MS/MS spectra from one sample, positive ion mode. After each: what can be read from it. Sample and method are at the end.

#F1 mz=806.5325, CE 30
minor [up to 5%]: 86.0964 [C5H12N+], 123.1168, 185.0770, 216.1239, 623.4550, 787.9822
dominant [over 20%]: 184.0732 [C5H15NO4P+]
Result: Best ion formula, uncertain: C45H77NO9P+. The spectrum may be mixed. tR 4.9 min.

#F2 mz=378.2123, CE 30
dominant [over 20%]: 57.0335 [C3H5O+], 59.0603, 82.8802, 83.0399, 97.0648 [C6H9O+], 99.0442 [C5H7O2+], 123.0803 [C8H11O+], 148.9150, 200.1910, 222.1431
Result: C17H32NO8+; most likely C17H28O8 as [M+NH4]+. No structure assigned. A better scan would help confirm this. tR 4.9 min.
Ranked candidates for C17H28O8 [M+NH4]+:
  C(OCC(COCC1CO1)(COCC1CO1)COCC1CO1)C1CO1 0.34
  CCC(=O)OCC(COC(=O)CC)(COC(=O)CC)COC(=O)CC 0.05
  other 0.61

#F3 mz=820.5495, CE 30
minor [up to 5%]: 86.0963, 185.0765, 637.4521
dominant [over 20%]: 184.0732 [C5H15NO4P+]
Result: Probably PC 38:7;O, C46H78NO9P, as [M+H]+. tR 4.9 min.

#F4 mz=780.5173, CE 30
minor [up to 5%]: 86.0965, 125.0000, 185.0760, 780.5204 [C43H75NO9P+ (precursor)]
dominant [over 20%]: 184.0731 [C5H15NO4P+]
Result: Best ion formula, uncertain: C43H75NO9P+. Class: Glycerophospholipids. tR 4.9 min.

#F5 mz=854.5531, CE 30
minor [up to 5%]: 146.9811, 185.0775, 671.4827 [C34H72O10P+], 795.4752, 854.5538 [C46H81NO11P+ (precursor)]
dominant [over 20%]: 184.0731 [C5H15NO4P+]
Result: Best ion formula, uncertain: C46H81NO11P+. tR 4.9 min.

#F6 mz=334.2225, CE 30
dominant [over 20%]: 69.0700 [C5H9+], 93.9002, 95.8673, 97.0647 [C6H9O+], 99.0440 [C5H7O2+], 101.0600 [C5H9O2+], 103.0604, 113.0601 [C6H9O2+], 115.0752 [C6H11O2+], 123.0805 [C8H11O+], 210.1629
Result: Composition C16H32NO6+; not identified further. A better scan would help confirm this. The spectrum may be mixed. tR 4.9 min.

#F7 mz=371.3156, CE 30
intermediate [5 to 20%]: 57.0697 [C4H9+ from *CCCC], 59.0603, 71.0854 [C5H11+], 88.1121, 101.0055, 101.0599 [C5H9O2+], 108.9544, 147.0651 [C6H11O4+], 150.8191, 343.7086
dominant [over 20%]: 111.0440 [C6H7O2+], 129.0543 [C6H9O3+]
Result: Likely Di(2-ethylhexyl) adipate, CCCCC(CC)COC(=O)CCCCC(=O)OCC(CC)CCCC (C22H42O4, [M+H]+). Class: Fatty Acyls. tR 4.9 min.
Ranked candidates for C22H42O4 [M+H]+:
  Di(2-ethylhexyl) adipate, CCCCC(CC)COC(=O)CCCCC(=O)OCC(CC)CCCC 0.86
  other 0.14

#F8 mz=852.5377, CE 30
minor [up to 5%]: 104.1073, 125.0004, 669.4747
dominant [over 20%]: 184.0730 [C5H15NO4P+]
Result: Best ion formula, uncertain: C46H79NO11P+. Class: Glycerophospholipids. tR 4.9 min.

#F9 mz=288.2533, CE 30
intermediate [5 to 20%]: 76.0472, 148.1060, 154.0980, 174.8859, 212.1965
dominant [over 20%]: 88.0756 [C4H10NO+], 106.0859 [C4H12NO2+]
Result: [M+H]+ of C16H33NO3; a weak lead is Lauryl diethanolamide, CCCCCCCCCCCC(=O)N(CCO)CCO or something close to it. The spectrum may be mixed. tR 4.9 min.
Ranked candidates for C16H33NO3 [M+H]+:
  Lauryl diethanolamide, CCCCCCCCCCCC(=O)N(CCO)CCO 0.61
  other 0.39

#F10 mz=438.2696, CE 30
dominant [over 20%]: 89.0597 [C4H9O2+], 113.0594 [C6H9O2+], 133.0860 [C6H13O3+], 150.0274, 239.1492 [C10H23O6+]
Result: Best ion formula, uncertain: C20H40NO9+. The spectrum may be mixed. tR 5.0 min.
Ranked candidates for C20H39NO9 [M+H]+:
  C=C(C)C(=O)OCCOCCOCCOCCOCCOCCOCCOCCN 0.25
  other 0.75

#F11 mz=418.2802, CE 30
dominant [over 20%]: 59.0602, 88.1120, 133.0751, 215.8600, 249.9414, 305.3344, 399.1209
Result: Best ion formula, uncertain: C21H40NO7+. A better scan would help confirm this. Some main peaks are unassigned, so the spectrum may be mixed. The spectrum may be mixed. tR 5.0 min.

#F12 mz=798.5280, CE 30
minor [up to 5%]: 86.0963 [C5H12N+], 185.0759, 462.2681, 463.2699
dominant [over 20%]: 184.0732 [C5H15NO4P+]
Result: Best ion formula, uncertain: C43H77NO10P+. Class: Glycerophospholipids. tR 5.0 min.

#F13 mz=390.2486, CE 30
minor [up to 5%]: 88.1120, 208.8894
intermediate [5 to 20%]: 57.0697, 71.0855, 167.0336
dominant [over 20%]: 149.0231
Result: By mass alone: 71.0855 C5H11+, 57.0697 C4H9+. tR 5.0 min.

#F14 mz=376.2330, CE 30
dominant [over 20%]: 59.0603, 72.9548, 88.1120 [C5H14N+], 97.0643 [C6H9O+], 101.0596 [C5H9O2+], 113.0595 [C6H9O2+], 123.0800 [C8H11O+]
Result: Best ion formula, uncertain: C18H34NO7+. A better scan would help confirm this. tR 5.0 min.

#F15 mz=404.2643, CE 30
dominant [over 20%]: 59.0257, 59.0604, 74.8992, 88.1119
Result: Best ion formula, uncertain: C20H38NO7+. A better scan would help confirm this. Some main peaks are unassigned, so the spectrum may be mixed. tR 5.0 min.

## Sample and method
Organism or sample type: Caenorhabditis elegans
Mass spectrometer: Thermo Orbitrap ID-X Tribrid
Run details: method: positive mode lipidomics, C18; time: day 1 adult; genotype: osm-8(dr170) ptr-23(dr180) double mutant; medium: NGM plates with OP50, 51 mM NaCl; material: whole worms (day 1 adults); sample source: C.Elegans tissue
Title: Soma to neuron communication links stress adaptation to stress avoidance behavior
